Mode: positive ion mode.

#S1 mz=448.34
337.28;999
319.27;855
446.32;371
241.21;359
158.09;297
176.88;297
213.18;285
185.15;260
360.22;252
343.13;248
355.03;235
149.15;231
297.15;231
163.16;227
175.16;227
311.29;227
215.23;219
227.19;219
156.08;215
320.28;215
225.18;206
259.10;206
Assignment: Best ion formula, uncertain: C27H46NO4+. Retention time: 311 s.

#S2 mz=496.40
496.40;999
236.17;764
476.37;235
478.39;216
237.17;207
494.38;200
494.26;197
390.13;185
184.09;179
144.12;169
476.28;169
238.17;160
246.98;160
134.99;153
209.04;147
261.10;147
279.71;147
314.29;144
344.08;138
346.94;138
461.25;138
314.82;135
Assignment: Best ion formula, uncertain: C29H54NO5+. Retention time: 373 s.

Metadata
The study covers: Acropora, Porites
MS platform: maXis
Extract: 70% methanol
Material: coral or algae tissue disc
Transect sample: E
Method: maXis qTOF positive mode
Setting: Malden island
Study: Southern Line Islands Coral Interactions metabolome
